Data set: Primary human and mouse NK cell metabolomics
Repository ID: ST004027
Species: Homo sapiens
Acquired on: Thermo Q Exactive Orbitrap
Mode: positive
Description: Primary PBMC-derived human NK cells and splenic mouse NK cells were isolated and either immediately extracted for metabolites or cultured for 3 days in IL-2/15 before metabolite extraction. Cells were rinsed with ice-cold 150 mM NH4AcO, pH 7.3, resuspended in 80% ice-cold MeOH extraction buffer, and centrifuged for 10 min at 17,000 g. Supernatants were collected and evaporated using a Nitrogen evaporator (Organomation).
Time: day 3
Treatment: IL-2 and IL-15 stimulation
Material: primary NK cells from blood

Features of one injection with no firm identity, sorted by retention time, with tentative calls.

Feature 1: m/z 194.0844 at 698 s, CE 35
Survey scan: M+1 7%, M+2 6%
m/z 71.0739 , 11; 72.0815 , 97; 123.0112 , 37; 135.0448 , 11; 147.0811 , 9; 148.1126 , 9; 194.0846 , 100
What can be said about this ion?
[M+H-H2O]+ of C7H17NO4S; a weak lead is 3-[2-hydroxypropyl(methyl)amino]propane-1-sulfonic acid, CC(O)CN(C)CCCS(=O)(=O)O or something close to it. (p = 0.50).
Structure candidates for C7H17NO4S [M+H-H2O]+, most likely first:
- 3-[2-hydroxypropyl(methyl)amino]propane-1-sulfonic acid, CC(O)CN(C)CCCS(=O)(=O)O: 0.27
- C[N+](C)(CCO)CCCS(=O)(=O)[O-]: 0.03
- something else: 0.70
Peak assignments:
- 72.0815 C4H10N+ (C3H6O3S lost)
- 123.0112 C3H7O3S+ (C4H9N lost)
- 194.0846 C7H16NO3S+ precursor

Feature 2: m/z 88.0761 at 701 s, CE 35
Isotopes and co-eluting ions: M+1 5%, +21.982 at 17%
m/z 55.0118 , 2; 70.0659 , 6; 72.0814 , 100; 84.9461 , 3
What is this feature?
Composition C4H10NO+; not identified further. A better scan would help confirm this.

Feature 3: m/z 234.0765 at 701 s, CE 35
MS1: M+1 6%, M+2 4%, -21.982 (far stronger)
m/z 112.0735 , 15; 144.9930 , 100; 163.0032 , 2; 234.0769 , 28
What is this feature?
Likely formula C7H17NO4S ([M+Na]+, ion C7H17NNaO4S+). (p = 0.88).
Structure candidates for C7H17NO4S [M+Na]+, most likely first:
- C[N+](C)(CCO)CCCS(=O)(=O)[O-]: 0.33
- something else: 0.67
Peak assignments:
- 112.0735 C4H11NNaO+ (C3H6O3S lost)
- 144.9930 C3H6NaO3S+ (C4H11NO lost)
- 234.0769 C7H17NNaO4S+ precursor

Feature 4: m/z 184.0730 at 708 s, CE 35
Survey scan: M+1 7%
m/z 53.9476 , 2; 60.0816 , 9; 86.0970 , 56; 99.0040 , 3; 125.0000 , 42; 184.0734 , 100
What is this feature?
Composition C5H15NO4P+; not identified further. (p = 1.00).
Structure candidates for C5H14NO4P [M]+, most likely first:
- Phosphocholine, C[N+](C)(C)CCOP(=O)([O-])O: 0.48
- something else: 0.52
Peak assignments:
- 60.0816 C3H10N+ (C2H5O4P lost)
- 86.0970 C5H12N+ (H3PO4 lost)
- 125.0000 C2H6O4P+ (C3H9N lost)
- 184.0734 C5H15NO4P+ precursor

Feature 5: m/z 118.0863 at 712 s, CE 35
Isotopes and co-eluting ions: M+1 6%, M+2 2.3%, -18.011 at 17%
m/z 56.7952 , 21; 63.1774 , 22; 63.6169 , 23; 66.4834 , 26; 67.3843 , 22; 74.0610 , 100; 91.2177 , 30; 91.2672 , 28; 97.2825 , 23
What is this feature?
Composition C5H12NO2+; not identified further. A better scan would help confirm this. Some main peaks are unassigned, so the spectrum may be mixed.

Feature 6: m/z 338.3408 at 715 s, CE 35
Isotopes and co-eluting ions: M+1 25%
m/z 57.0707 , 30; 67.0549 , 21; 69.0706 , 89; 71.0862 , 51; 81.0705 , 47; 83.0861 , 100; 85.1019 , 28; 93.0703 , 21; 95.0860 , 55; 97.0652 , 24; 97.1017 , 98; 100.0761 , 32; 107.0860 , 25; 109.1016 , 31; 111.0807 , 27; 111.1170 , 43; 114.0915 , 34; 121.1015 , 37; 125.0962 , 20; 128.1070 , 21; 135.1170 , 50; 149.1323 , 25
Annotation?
Likely formula C22H43NO ([M+H]+, ion C22H44NO+). (p = 0.95).
Peak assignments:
- 57.0707 C4H9+
- 67.0549 C5H7+
- 69.0706 C5H9+
- 71.0862 C5H11+
- 81.0705 C6H9+
- 83.0861 C6H11+
- 85.1019 C6H13+
- 93.0703 C7H9+
- 95.0860 C7H11+
- 97.0652 C6H9O+
- 97.1017 C7H13+
- 100.0761 C5H10NO+
- 107.0860 C8H11+
- 109.1016 C8H13+
- 111.0807 C7H11O+
- 111.1170 C8H15+
- 114.0915 C6H12NO+
- 121.1015 C9H13+
- 125.0962 C8H13O+
- 128.1070 C7H14NO+
- 135.1170 C10H15+
- 149.1323 C11H17+ (C11H27NO lost)

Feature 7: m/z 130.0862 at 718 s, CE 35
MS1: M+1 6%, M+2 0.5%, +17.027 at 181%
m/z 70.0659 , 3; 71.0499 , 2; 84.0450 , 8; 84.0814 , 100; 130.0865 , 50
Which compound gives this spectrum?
[M+H]+ of C6H11NO2; best candidate, uncertain: Pipecolic acid, O=C(O)C1CCCCN1. Likely class: Carboxylic acids and derivatives. (p = 0.69).
Structure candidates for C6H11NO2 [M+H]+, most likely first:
- Pipecolic acid, O=C(O)C1CCCCN1: 0.69
- something else: 0.31
Peak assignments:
- 84.0450 C4H6NO+ (C2H6O lost)
- 84.0814 C5H10N+ (CH2O2 lost)
- 130.0865 C6H12NO2+ precursor

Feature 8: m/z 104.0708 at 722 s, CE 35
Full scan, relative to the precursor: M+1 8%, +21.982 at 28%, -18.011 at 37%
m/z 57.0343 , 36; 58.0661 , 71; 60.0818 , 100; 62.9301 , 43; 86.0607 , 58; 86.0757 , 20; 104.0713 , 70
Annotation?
Likely 3-aminoisobutanoic acid, CC(CN)C(=O)O or a close isomer (C4H9NO2, [M+H]+). Likely class: Carboxylic acids and derivatives. (p = 0.81).
Structure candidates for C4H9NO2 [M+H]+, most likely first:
- 3-aminoisobutanoic acid, CC(CN)C(=O)O: 0.35
- something else: 0.65
Peak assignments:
- 57.0343 C3H5O+ (CH5NO lost)
- 58.0661 C3H8N+ (CH2O2 lost)
- 60.0818 C3H10N+ (CO2 lost)
- 86.0607 C4H8NO+ (H2O lost)
- 104.0713 C4H10NO2+ precursor

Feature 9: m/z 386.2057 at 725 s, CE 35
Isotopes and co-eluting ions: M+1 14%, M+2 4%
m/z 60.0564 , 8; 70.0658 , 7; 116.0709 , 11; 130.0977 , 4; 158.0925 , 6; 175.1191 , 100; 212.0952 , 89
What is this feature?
Fragments with one fitting formula: 116.0709 C5H10NO2+, 70.0658 C4H8N+. No formula scored well. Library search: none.

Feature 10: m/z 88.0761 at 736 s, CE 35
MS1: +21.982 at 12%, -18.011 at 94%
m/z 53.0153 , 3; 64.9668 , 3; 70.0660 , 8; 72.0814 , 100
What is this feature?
Composition C4H10NO+; not identified further. A better scan would help confirm this.

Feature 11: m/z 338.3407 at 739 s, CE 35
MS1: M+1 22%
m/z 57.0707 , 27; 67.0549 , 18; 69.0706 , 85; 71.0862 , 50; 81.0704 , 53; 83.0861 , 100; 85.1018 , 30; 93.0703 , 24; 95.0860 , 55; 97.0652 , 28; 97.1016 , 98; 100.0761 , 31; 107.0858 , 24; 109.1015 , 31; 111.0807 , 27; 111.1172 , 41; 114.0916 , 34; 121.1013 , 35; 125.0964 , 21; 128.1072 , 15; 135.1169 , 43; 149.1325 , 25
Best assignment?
Likely formula C22H43NO ([M+H]+, ion C22H44NO+). Likely class: Fatty Acyls. (p = 0.95).
Peak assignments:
- 57.0707 C4H9+
- 67.0549 C5H7+
- 69.0706 C5H9+
- 71.0862 C5H11+
- 81.0704 C6H9+
- 83.0861 C6H11+
- 85.1018 C6H13+
- 93.0703 C7H9+
- 95.0860 C7H11+
- 97.0652 C6H9O+
- 97.1016 C7H13+
- 100.0761 C5H10NO+
- 107.0858 C8H11+
- 109.1015 C8H13+
- 111.0807 C7H11O+
- 111.1172 C8H15+
- 114.0916 C6H12NO+
- 121.1013 C9H13+
- 125.0964 C8H13O+
- 128.1072 C7H14NO+
- 135.1169 C10H15+
- 149.1325 C11H17+ (C11H27NO lost)

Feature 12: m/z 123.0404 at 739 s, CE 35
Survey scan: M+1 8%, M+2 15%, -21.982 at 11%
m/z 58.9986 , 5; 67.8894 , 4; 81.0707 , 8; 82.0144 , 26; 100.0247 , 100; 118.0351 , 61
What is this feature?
Probably not a sample metabolite as such: magnesium adduct ion, MgC4H7N2O+. (p = 0.89)

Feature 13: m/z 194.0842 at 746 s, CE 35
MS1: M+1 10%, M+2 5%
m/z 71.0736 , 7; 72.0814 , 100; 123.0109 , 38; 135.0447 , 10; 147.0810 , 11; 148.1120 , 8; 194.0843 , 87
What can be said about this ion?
[M+H-H2O]+ of C7H17NO4S; a weak lead is 3-[2-hydroxypropyl(methyl)amino]propane-1-sulfonic acid, CC(O)CN(C)CCCS(=O)(=O)O or something close to it. (p = 0.50).
Structure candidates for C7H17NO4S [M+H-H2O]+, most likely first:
- 3-[2-hydroxypropyl(methyl)amino]propane-1-sulfonic acid, CC(O)CN(C)CCCS(=O)(=O)O: 0.27
- C[N+](C)(CCO)CCCS(=O)(=O)[O-]: 0.03
- something else: 0.70
Peak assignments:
- 72.0814 C4H10N+ (C3H6O3S lost)
- 123.0109 C3H7O3S+ (C4H9N lost)
- 194.0843 C7H16NO3S+ precursor

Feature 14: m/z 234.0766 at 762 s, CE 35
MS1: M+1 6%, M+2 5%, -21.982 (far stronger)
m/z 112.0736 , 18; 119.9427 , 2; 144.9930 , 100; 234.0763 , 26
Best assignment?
Ion formula probably C7H17NNaO4S+. (p = 0.64).
Peak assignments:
- 112.0736 C4H11NNaO+ (C3H6O3S lost)
- 144.9930 C3H6NaO3S+ (C4H11NO lost)
- 234.0763 C7H17NNaO4S+ precursor

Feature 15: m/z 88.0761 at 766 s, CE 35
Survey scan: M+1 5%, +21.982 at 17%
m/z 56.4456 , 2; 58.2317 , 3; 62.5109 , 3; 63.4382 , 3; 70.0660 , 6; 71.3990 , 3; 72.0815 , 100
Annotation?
Composition C4H10NO+; not identified further.

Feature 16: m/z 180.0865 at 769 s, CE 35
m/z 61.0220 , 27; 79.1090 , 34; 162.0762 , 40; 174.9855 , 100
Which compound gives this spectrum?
Ion formula probably C6H14NO5+. Some main peaks are unassigned, so the spectrum may be mixed. The spectrum may be mixed.

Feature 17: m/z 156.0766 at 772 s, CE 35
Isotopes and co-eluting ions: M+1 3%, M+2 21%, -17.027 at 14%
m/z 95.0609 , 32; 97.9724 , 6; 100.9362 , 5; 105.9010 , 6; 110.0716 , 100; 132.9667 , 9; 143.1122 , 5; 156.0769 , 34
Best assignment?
[M+H]+ of C6H9N3O2; a weak lead is histidine, NC(Cc1c[nH]cn1)C(=O)O or something close to it. (p = 0.55).
Structure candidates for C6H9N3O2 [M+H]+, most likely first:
- histidine, NC(Cc1c[nH]cn1)C(=O)O: 0.48
- 3-Imidazolyl-alanine, NC(Cc1ncc[nH]1)C(=O)O: 0.06
- Cc1ncc(N)n1CC(=O)O (in silico): 0.03
- something else: 0.43
Peak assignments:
- 95.0609 C5H7N2+ (CH3NO2 lost)
- 110.0716 C5H8N3+ (CH2O2 lost)
- 156.0769 C6H10N3O2+ precursor

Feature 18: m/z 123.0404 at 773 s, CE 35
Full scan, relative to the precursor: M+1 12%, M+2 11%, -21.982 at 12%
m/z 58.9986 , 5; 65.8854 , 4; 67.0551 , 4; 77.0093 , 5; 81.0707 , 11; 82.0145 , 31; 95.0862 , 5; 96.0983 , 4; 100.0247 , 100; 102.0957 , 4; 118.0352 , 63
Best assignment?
Probably not a sample metabolite as such: magnesium adduct ion, MgC4H7N2O+. (p = 0.92)

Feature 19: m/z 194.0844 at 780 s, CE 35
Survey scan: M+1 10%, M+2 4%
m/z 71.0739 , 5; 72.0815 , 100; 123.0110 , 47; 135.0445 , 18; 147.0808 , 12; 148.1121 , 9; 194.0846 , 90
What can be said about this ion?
[M+H-H2O]+ of C7H17NO4S; a weak lead is 3-[2-hydroxypropyl(methyl)amino]propane-1-sulfonic acid, CC(O)CN(C)CCCS(=O)(=O)O or something close to it. (p = 0.50).
Structure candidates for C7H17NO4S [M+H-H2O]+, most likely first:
- 3-[2-hydroxypropyl(methyl)amino]propane-1-sulfonic acid, CC(O)CN(C)CCCS(=O)(=O)O: 0.27
- C[N+](C)(CCO)CCCS(=O)(=O)[O-]: 0.03
- something else: 0.70
Peak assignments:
- 72.0815 C4H10N+ (C3H6O3S lost)
- 123.0110 C3H7O3S+ (C4H9N lost)
- 194.0846 C7H16NO3S+ precursor

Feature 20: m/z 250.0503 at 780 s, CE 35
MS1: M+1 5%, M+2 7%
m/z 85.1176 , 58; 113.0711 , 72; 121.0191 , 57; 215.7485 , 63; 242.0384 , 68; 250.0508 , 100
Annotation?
Composition C7H17KNO4S+; not identified further. This ion alone may not settle the call. Some main peaks are unassigned, so the spectrum may be mixed.

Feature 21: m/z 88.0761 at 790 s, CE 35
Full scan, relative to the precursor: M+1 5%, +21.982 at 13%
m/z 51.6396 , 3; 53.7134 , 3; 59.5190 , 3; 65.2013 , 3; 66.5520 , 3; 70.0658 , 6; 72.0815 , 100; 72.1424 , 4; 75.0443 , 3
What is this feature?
Composition C4H10NO+; not identified further. A better scan would help confirm this.

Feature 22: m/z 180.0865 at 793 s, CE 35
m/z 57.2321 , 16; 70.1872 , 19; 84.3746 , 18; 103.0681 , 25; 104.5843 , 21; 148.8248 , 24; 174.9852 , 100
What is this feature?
Ion formula probably C6H14NO5+. Some main peaks are unassigned, so the spectrum may be mixed. The spectrum may be mixed.
